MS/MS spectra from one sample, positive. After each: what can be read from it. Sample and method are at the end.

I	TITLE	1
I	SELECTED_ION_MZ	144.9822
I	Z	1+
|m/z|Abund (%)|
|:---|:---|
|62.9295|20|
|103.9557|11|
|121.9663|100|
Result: Likely inorganic or metal-containing ion. RT 582 s.

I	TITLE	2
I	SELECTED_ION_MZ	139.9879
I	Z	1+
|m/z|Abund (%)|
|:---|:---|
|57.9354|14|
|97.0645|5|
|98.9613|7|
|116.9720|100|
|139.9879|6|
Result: Likely inorganic or metal-containing ion. RT 588 s.

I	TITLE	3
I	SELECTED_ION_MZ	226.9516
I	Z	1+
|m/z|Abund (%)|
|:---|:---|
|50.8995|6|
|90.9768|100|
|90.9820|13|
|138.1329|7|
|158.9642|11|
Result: Likely inorganic or metal-containing ion. RT 593 s.

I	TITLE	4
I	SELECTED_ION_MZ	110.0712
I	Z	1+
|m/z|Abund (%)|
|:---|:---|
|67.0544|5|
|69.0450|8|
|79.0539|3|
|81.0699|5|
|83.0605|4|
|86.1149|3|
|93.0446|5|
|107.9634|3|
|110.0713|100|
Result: Ion formula C5H8N3+; adduct and structure open. RT 609 s.

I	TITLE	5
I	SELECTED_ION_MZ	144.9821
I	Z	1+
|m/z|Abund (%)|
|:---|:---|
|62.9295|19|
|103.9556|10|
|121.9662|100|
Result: Likely inorganic or metal-containing ion. RT 612 s.

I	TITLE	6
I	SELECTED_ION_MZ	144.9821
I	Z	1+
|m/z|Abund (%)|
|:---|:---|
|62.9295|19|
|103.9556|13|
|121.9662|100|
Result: Likely inorganic or metal-containing ion. RT 642 s.

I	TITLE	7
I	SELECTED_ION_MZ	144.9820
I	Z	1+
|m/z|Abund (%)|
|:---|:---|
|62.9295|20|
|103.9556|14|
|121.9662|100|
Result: Likely inorganic or metal-containing ion. RT 672 s.

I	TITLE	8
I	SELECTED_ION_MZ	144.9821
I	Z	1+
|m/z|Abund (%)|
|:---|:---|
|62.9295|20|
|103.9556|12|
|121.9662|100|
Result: Likely inorganic or metal-containing ion. RT 703 s.

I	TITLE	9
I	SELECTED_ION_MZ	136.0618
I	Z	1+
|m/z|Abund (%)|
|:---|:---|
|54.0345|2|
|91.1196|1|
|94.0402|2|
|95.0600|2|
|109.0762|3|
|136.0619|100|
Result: Ion formula C5H6N5+; adduct and structure open. RT 705 s.

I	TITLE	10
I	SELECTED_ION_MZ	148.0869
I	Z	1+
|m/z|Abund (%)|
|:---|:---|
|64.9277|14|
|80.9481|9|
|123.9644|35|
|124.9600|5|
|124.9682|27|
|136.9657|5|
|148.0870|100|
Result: Tentative composition C8H10N3+. RT 705 s.

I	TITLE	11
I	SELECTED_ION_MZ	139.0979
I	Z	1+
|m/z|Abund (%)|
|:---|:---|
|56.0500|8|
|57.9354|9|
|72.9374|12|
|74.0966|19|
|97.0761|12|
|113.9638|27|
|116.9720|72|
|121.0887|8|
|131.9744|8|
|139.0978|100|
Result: Tentative composition C6H11N4+. RT 706 s.

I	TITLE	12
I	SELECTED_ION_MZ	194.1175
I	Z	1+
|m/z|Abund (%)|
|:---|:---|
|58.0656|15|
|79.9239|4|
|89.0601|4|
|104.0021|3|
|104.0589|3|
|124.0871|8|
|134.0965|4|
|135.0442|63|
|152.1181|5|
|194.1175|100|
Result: [M]+ of C11H16NO2; best candidate, uncertain: (4-carboxyphenyl)methyl-trimethylazanium, C[N+](C)(C)Cc1ccc(C(=O)O)cc1. RT 707 s.
Ranked candidates for C11H16NO2 [M]+: (4-carboxyphenyl)methyl-trimethylazanium, C[N+](C)(C)Cc1ccc(C(=O)O)cc1 55%; (3-carboxyphenyl)methyl-trimethylazanium, C[N+](C)(C)Cc1cccc(C(=O)O)c1 6%; not listed 39%
Annotated peaks: 194.1175 C11H16NO2+ (precursor); 135.0442 C8H7O2+ (C3H9N lost); 134.0965 C9H12N+ (C2H4O2 lost); 58.0656 C3H8N+ (C8H8O2 lost)

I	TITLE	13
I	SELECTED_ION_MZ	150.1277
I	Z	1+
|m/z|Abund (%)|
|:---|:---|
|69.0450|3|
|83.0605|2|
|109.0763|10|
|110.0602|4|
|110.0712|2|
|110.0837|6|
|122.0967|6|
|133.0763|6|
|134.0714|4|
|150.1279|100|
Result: Ion formula C10H16N+; adduct and structure open. RT 708 s.

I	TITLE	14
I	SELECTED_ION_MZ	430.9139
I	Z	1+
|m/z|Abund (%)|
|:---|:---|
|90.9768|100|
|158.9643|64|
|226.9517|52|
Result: Probably not a sample metabolite as such: salt cluster ion, C6H6O12Na7+. RT 709 s.

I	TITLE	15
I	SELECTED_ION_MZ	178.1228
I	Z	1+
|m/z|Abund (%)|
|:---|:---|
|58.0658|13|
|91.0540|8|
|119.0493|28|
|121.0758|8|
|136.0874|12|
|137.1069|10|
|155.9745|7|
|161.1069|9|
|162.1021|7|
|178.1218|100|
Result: Ion C11H16NO+, likely [M]+ of C11H16NO; structure open. RT 709 s.
Ranked candidates for C11H16NO [M]+: trimethyl(phenacyl)azanium, C[N+](C)(C)CC(=O)c1ccccc1 20%; (2-formylphenyl)methyl-trimethylazanium, C[N+](C)(C)Cc1ccccc1C=O 6%; (3-formylphenyl)methyl-trimethylazanium, C[N+](C)(C)Cc1cccc(C=O)c1 4%; not listed 70%
Annotated peaks: 178.1218 C11H16NO+ (precursor); 136.0874 C9H12O+•; 119.0493 C8H7O+ (C3H9N lost); 91.0540 C7H7+ (C4H9NO lost); 58.0658 C3H8N+ (C8H8O lost)

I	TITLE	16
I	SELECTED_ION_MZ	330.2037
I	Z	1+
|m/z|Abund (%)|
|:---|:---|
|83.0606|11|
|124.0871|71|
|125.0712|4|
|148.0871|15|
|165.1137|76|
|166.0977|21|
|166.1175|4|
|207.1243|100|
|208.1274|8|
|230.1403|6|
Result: Tentative composition C16H24N7O+. Another ion of the same compound would help confirm this. RT 710 s.
Annotated peaks: 230.1403 C12H16N5+ (C4H8N2O lost); 207.1243 C10H15N4O+ (C6H9N3 lost); 166.0977 C8H12N3O+ (C8H12N4 lost); 165.1137 C8H13N4+ (C8H11N3O lost); 148.0871 C8H10N3+ (C8H14N4O lost); 125.0712 C6H9N2O+; 124.0871 C6H10N3+; 83.0606 C4H7N2+

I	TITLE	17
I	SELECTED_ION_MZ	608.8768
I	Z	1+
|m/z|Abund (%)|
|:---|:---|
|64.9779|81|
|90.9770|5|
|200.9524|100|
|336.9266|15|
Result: Likely inorganic or metal-containing ion. RT 711 s.

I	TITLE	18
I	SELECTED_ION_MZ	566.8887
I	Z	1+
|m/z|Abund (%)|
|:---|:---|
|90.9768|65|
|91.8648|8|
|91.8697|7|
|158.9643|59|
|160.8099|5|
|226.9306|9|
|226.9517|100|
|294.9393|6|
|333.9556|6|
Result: Likely inorganic or metal-containing ion. RT 711 s.

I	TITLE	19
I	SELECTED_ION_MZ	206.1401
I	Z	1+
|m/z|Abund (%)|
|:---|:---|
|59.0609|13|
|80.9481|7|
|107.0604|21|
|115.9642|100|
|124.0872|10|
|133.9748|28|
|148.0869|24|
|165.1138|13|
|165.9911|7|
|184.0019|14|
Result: Ion formula C10H16N5+; adduct and structure open. Some main peaks are unassigned, so the spectrum may be mixed. RT 712 s.

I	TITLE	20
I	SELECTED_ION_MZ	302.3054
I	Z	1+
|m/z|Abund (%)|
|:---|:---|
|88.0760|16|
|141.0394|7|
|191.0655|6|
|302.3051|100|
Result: Ion formula C18H40NO2+; adduct and structure open. RT 713 s.
Ranked candidates for C18H36O2 [M+NH4]+: stearic acid, CCCCCCCCCCCCCCCCCC(=O)O 30%; not listed 70%
Annotated peaks: 302.3051 C18H40NO2+ (precursor); 88.0760 C4H10NO+

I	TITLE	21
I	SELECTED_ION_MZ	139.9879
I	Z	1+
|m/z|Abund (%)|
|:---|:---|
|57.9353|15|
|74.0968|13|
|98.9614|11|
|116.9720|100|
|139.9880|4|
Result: Likely inorganic or metal-containing ion. A better scan would help confirm this. RT 713 s.

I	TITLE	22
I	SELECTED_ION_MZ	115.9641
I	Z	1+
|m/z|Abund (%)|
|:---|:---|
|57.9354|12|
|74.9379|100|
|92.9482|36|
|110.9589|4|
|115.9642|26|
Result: Likely inorganic or metal-containing ion. RT 713 s.

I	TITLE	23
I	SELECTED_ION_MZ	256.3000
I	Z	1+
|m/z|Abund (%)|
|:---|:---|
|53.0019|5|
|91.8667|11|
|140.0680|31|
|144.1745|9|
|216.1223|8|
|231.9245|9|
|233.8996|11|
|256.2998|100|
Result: Tentative composition C17H38N+. A better scan would help confirm this. RT 714 s.

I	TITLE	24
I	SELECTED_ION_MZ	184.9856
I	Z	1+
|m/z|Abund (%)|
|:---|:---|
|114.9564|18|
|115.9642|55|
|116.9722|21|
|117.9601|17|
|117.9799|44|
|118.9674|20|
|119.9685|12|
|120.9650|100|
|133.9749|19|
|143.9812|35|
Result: Likely inorganic or metal-containing ion. RT 715 s.

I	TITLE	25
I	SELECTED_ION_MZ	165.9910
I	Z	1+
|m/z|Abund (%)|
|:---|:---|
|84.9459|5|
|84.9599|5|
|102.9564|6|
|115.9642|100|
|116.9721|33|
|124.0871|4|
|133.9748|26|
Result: Likely inorganic or metal-containing ion. RT 715 s.

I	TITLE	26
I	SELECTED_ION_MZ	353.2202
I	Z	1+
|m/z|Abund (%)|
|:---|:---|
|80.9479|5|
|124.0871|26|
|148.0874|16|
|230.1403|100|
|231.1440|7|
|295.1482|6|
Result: Probably not a sample metabolite as such: magnesium adduct ion, MgC13H35N3O4S+. A better scan would help confirm this. RT 715 s.

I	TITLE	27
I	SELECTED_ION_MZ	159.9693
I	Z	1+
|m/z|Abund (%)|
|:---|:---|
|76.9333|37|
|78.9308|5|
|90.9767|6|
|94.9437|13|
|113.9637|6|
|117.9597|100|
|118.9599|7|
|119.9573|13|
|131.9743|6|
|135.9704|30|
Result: Likely inorganic or metal-containing ion. RT 715 s.

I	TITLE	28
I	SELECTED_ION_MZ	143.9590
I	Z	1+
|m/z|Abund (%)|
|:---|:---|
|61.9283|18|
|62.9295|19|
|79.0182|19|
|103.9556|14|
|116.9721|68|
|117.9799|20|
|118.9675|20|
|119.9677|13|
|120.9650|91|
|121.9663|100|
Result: Likely inorganic or metal-containing ion. RT 716 s.

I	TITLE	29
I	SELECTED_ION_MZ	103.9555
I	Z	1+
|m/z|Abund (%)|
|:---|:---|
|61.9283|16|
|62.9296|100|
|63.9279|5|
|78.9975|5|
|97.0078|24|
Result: Likely inorganic or metal-containing ion. RT 717 s.

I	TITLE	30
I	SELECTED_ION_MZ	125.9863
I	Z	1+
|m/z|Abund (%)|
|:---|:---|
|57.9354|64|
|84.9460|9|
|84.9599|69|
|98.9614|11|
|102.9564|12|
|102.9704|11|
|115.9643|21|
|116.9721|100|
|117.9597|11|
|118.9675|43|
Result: Likely inorganic or metal-containing ion. RT 717 s.

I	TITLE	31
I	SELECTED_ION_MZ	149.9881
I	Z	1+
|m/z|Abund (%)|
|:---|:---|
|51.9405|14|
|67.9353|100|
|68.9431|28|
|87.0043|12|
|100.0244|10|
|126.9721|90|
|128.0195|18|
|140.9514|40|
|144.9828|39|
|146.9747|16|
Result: Likely inorganic or metal-containing ion. RT 717 s.

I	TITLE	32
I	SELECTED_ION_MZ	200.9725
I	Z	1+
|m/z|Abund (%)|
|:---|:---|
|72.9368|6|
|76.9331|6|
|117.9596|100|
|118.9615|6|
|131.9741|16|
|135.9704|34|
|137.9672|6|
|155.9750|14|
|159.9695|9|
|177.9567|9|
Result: Likely inorganic or metal-containing ion. RT 717 s.

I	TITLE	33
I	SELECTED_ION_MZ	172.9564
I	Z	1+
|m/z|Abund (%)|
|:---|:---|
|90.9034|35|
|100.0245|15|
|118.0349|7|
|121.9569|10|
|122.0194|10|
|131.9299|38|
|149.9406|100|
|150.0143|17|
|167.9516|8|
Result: Likely inorganic or metal-containing ion. RT 718 s.

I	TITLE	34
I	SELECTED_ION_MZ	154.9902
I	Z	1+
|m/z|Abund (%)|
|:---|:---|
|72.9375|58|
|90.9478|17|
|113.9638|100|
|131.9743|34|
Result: Likely inorganic or metal-containing ion. RT 718 s.

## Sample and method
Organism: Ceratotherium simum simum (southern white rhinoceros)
Mass spectrometer: Q Exactive
Run details: method: C18 reverse phase, positive ESI, Q Exactive; material: feces; sex: female; health: healthy; setting: zoo; latitude and longitude as deposited: 32.88 N, 117.23 W; extract: methanol-water (1:1)
Project: SD Zoo - Rhino fecal samples 2019
Keywords: Rhino, fecal
